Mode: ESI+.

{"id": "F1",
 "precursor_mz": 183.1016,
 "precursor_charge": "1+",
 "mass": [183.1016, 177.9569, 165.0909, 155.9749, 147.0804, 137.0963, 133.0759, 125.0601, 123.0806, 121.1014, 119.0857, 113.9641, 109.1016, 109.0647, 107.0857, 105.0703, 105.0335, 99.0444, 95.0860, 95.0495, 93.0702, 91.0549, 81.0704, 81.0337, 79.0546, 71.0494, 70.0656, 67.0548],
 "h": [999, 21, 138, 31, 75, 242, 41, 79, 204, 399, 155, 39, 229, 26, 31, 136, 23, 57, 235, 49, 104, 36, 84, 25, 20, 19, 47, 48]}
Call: Precursor loses CH2O2 to 137.0963, C2H4O2 to 123.0806, CH2O2 + H2O to 119.0857, C2H2O3 to 109.1016. Small ions: 137.0963 C9H13O+, 125.0601 C7H9O2+, 123.0806 C8H11O+, 121.1014 C9H13+, 119.0857 C9H11+, 109.1016 C8H13+, 109.0647 C7H9O+, 107.0857 C8H11+, 105.0703 C8H9+, 99.0444 C5H7O2+, 95.0860 C7H11+, 95.0495 C6H7O+, 93.0702 C7H9+, 91.0549 C7H7+, 81.0704 C6H9+, 81.0337 C5H5O+, 67.0548 C5H7+. Retention 5.8 min.

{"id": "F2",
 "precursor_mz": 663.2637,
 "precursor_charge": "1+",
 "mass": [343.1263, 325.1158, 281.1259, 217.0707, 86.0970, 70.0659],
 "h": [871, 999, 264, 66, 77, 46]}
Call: Best ion formula, uncertain: C32H40N4NaO10+. Confidence 0.55. Retention 6.0 min.
Peak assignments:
- m/z 343.1263 C13H19N4O7+
- m/z 86.0970 C5H12N+
- m/z 70.0659 C4H8N+

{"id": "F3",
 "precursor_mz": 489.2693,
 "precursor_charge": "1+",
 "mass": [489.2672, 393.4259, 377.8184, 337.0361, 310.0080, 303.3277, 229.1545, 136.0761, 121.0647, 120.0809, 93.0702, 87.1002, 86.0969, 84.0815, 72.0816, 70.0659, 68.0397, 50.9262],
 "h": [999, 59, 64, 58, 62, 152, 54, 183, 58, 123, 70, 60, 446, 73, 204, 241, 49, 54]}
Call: Small ions: 136.0761 C8H10NO+, 121.0647 C8H9O+, 120.0809 C8H10N+, 93.0702 C7H9+, 86.0969 C5H12N+, 84.0815 C5H10N+. Often a marker: 136.0761 (tyrosine immonium), 120.0809 (phenylalanine immonium), 86.0969 (leucine or isoleucine immonium); isomers are possible. Retention 5.7 min.

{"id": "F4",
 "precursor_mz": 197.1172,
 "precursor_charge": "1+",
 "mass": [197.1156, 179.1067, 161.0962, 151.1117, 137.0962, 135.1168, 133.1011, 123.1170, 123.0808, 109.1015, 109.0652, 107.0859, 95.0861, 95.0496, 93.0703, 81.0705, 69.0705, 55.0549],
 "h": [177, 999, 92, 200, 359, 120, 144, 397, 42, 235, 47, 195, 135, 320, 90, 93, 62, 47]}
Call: Tentatively Loliolide, CC1(C)CC(O)CC2(C)OC(=O)C=C12 (C11H16O3, [M+H]+). Class: Benzofurans. Confidence 0.66. Retention 5.9 min.
Possible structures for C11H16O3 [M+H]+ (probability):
- Loliolide, CC1(C)CC(O)CC2(C)OC(=O)C=C12, p=66%
- something else, p=34%
Peak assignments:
- m/z 197.1156 C11H17O3+ (precursor)
- m/z 179.1067 C11H15O2+ (H2O lost)
- m/z 161.0962 C11H13O+ (2 H2O lost)
- m/z 151.1117 C10H15O+ (CH2O2 lost)
- m/z 137.0962 C9H13O+ (C2H4O2 lost)
- m/z 135.1168 C10H15+ (CH2O3 lost)
- m/z 133.1011 C10H13+ (CH2O2 + H2O lost)
- m/z 123.1170 C9H15+ (C2H2O3 lost)
- m/z 123.0808 C8H11O+ (C3H6O2 lost)
- m/z 109.1015 C8H13+ (C3H4O3 lost)
- m/z 109.0652 C7H9O+ (C4H8O2 lost)
- m/z 107.0859 C8H11+ (C3H6O3 lost)
- m/z 95.0861 C7H11+
- m/z 95.0496 C6H7O+
- m/z 93.0703 C7H9+
- m/z 81.0705 C6H9+
- m/z 69.0705 C5H9+
- m/z 55.0549 C4H7+

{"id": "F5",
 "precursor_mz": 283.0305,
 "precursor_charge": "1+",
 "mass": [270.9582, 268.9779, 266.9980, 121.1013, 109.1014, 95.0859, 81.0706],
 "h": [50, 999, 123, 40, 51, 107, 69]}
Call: Likely inorganic or metal-containing ion. This scan alone may not settle the call. Confidence 0.78. Retention 5.7 min.

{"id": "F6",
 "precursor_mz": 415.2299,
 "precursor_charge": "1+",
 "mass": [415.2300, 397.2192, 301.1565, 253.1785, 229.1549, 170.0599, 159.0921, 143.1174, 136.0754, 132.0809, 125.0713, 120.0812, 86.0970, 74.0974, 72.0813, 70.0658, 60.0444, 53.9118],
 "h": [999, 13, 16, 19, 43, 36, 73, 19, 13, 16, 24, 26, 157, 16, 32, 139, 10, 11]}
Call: Precursor loses C6H10O5 to 253.1785. Small ions: 159.0921 C10H11N2+, 132.0809 C9H10N+, 125.0713 C6H9N2O+, 120.0812 C8H10N+, 86.0970 C5H12N+, 72.0813 C4H10N+, 60.0444 C2H6NO+. Often a marker: 159.0921 (tryptophan immonium), 120.0812 (phenylalanine immonium), 86.0970 (leucine or isoleucine immonium); isomers are possible. Retention 5.7 min.

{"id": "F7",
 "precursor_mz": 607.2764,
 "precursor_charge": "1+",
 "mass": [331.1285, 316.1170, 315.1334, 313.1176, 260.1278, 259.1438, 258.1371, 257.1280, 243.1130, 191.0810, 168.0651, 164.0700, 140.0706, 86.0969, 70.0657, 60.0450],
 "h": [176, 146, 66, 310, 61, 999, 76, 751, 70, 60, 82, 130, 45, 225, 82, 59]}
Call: Small ions: 86.0969 C5H12N+, 70.0657 C4H8N+, 60.0450 C2H6NO+. Often a marker: 86.0969 (leucine or isoleucine immonium); isomers are possible. Retention 5.9 min.

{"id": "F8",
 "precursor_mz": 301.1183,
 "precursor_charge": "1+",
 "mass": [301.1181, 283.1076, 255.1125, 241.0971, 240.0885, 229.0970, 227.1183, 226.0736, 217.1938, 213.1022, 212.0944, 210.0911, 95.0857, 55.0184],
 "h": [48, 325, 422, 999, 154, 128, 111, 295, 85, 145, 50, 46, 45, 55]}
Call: Likely formula C16H16N2O4 ([M+H]+, ion C16H17N2O4+). Confidence 0.89. Retention 5.9 min.
Possible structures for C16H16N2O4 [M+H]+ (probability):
- C=CC1=C(C)C(=CC2=NC(=O)C(CCC(=O)O)=C2C)NC1=O, p=14%
- something else, p=86%
Peak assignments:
- m/z 301.1181 C16H17N2O4+ (precursor)
- m/z 283.1076 C16H15N2O3+ (H2O lost)
- m/z 255.1125 C15H15N2O2+ (CH2O2 lost)
- m/z 241.0971 C14H13N2O2+ (C2H4O2 lost)
- m/z 229.0970 C13H13N2O2+ (C3H4O2 lost)
- m/z 227.1183 C14H15N2O+ (C2H2O3 lost)
- m/z 226.0736 C13H10N2O2+•
- m/z 213.1022 C13H13N2O+ (C3H4O3 lost)
- m/z 210.0911 C14H12NO+ (C2H5NO3 lost)
- m/z 95.0857 C7H11+
- m/z 55.0184 C3H3O+

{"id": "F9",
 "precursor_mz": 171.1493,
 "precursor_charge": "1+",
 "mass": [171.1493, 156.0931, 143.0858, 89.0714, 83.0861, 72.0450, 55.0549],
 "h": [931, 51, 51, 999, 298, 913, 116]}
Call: Likely formula C9H18N2O ([M+H]+, ion C9H19N2O+). Confidence 0.90. Retention 5.7 min.
Possible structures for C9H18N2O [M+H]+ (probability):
- 3-Cyclohexyl-1,1-dimethylurea, CN(C)C(=O)NC1CCCCC1, p=28%
- something else, p=72%
Peak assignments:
- m/z 171.1493 C9H19N2O+ (precursor)
- m/z 89.0714 C3H9N2O+ (C6H10 lost)
- m/z 83.0861 C6H11+ (C3H8N2O lost)
- m/z 72.0450 C3H6NO+ (C6H13N lost)
- m/z 55.0549 C4H7+

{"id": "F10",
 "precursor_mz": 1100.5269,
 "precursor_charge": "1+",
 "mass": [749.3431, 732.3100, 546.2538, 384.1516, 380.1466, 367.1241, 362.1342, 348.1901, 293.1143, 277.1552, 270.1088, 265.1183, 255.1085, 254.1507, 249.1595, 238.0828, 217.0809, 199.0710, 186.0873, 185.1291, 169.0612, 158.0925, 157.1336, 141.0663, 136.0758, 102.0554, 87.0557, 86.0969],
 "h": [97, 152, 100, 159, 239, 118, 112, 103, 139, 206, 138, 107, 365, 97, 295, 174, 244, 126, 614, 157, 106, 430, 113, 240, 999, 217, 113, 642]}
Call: Small ions: 169.0612 C7H9N2O3+, 158.0925 C6H12N3O2+, 157.1336 C8H17N2O+, 141.0663 C6H9N2O2+, 136.0758 C8H10NO+, 102.0554 C4H8NO2+, 87.0557 C3H7N2O+, 86.0969 C5H12N+. Often a marker: 136.0758 (tyrosine immonium), 86.0969 (leucine or isoleucine immonium); isomers are possible. Retention 5.7 min.

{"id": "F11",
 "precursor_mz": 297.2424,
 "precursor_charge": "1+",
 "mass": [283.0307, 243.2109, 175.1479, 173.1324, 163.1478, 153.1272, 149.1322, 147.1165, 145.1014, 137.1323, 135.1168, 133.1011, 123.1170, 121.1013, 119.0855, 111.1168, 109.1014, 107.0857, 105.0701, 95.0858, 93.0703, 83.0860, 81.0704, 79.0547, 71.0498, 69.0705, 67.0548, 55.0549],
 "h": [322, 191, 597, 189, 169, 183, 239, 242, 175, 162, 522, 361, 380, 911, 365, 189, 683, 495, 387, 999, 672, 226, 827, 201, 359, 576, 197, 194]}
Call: Tentatively the lipid FA 18:1;O2 (C18H34O4, [M+H-H2O]+). Confidence 0.53. Retention 5.9 min.
Peak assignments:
- m/z 243.2109 C18H27+ (3 H2O lost)
- m/z 163.1478 C12H19+
- m/z 153.1272 C10H17O+
- m/z 149.1322 C11H17+
- m/z 147.1165 C11H15+
- m/z 145.1014 C11H13+
- m/z 137.1323 C10H17+
- m/z 135.1168 C10H15+
- m/z 133.1011 C10H13+
- m/z 123.1170 C9H15+
- m/z 121.1013 C9H13+
- m/z 119.0855 C9H11+
- m/z 111.1168 C8H15+
- m/z 109.1014 C8H13+
- m/z 107.0857 C8H11+
- m/z 105.0701 C8H9+
- m/z 95.0858 C7H11+
- m/z 93.0703 C7H9+
- m/z 83.0860 C6H11+
- m/z 81.0704 C6H9+
- m/z 79.0547 C6H7+
- m/z 71.0498 C4H7O+
- m/z 69.0705 C5H9+
- m/z 67.0548 C5H7+
- m/z 55.0549 C4H7+

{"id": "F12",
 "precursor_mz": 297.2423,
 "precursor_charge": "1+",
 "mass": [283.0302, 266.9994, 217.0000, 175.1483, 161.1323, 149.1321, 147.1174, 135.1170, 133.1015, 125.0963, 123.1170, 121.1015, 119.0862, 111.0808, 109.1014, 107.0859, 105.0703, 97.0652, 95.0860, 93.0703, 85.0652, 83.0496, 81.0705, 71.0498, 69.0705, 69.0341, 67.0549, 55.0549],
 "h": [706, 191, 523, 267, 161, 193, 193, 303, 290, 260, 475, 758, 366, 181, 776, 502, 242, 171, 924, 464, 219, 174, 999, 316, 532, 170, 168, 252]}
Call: Tentatively the lipid FA 18:1;O2 (C18H34O4, [M+H-H2O]+). Confidence 0.52. Retention 6.0 min.
Peak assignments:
- m/z 161.1323 C12H17+
- m/z 149.1321 C11H17+
- m/z 147.1174 C11H15+
- m/z 135.1170 C10H15+
- m/z 133.1015 C10H13+
- m/z 125.0963 C8H13O+
- m/z 123.1170 C9H15+
- m/z 121.1015 C9H13+
- m/z 119.0862 C9H11+
- m/z 111.0808 C7H11O+
- m/z 109.1014 C8H13+
- m/z 107.0859 C8H11+
- m/z 105.0703 C8H9+
- m/z 97.0652 C6H9O+
- m/z 95.0860 C7H11+
- m/z 93.0703 C7H9+
- m/z 85.0652 C5H9O+
- m/z 83.0496 C5H7O+
- m/z 81.0705 C6H9+
- m/z 71.0498 C4H7O+
- m/z 69.0705 C5H9+
- m/z 69.0341 C4H5O+
- m/z 67.0549 C5H7+
- m/z 55.0549 C4H7+

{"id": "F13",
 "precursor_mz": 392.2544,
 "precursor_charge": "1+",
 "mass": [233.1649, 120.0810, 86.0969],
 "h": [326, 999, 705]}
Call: [M+H]+ of C21H33N3O4; a weak lead is Phe-Leu-Ile, CCC(C)C(NC(=O)C(CC(C)C)NC(=O)C(N)Cc1ccccc1)C(=O)O or something close to it. Class: Polypeptides. Confidence 0.52. Retention 5.7 min.
Peak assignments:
- m/z 233.1649 C14H21N2O+
- m/z 120.0810 C8H10N+
- m/z 86.0969 C5H12N+

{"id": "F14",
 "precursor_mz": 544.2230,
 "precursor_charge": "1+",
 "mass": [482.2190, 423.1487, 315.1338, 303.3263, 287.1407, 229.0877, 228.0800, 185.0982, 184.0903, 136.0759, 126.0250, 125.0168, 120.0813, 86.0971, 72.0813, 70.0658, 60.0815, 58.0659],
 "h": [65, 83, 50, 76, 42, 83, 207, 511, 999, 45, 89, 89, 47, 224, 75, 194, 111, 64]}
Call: Small ions: 86.0971 C5H12N+, 72.0813 C4H10N+. Often a marker: 86.0971 (leucine or isoleucine immonium); isomers are possible. Retention 5.7 min.

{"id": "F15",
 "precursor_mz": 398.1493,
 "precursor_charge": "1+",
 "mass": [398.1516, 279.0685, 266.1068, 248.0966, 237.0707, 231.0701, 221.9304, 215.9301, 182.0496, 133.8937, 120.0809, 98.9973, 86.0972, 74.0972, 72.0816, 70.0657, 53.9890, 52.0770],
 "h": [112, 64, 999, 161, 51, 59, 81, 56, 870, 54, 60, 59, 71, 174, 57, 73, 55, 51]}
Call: Tentatively 2-Methylthioribosyl-trans-zeatin, CSc1nc(NCC=C(C)CO)c2ncn(C3OC(CO)C(O)C3O)c2n1 (C16H23N5O5S, [M+H]+). Confidence 0.68. Retention 6.0 min.
Possible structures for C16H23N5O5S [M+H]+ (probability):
- 2-Methylthioribosyl-trans-zeatin, CSc1nc(NCC=C(C)CO)c2ncn(C3OC(CO)C(O)C3O)c2n1, p=68%
- something else, p=32%
Peak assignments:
- m/z 398.1516 C16H24N5O5S+ (precursor)
- m/z 237.0707 C11H13N2O2S+
- m/z 120.0809 C8H10N+
- m/z 86.0972 C5H12N+
- m/z 74.0972 C4H12N+
- m/z 72.0816 C4H10N+
- m/z 70.0657 C4H8N+

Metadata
Organism: Chlorogloeopsis fritschii PCC 6912
Mass spectrometer: Q Exactive HF
Sample: extract: solid phase extraction; material: culture supernatant; setting: shaking flask culture
Data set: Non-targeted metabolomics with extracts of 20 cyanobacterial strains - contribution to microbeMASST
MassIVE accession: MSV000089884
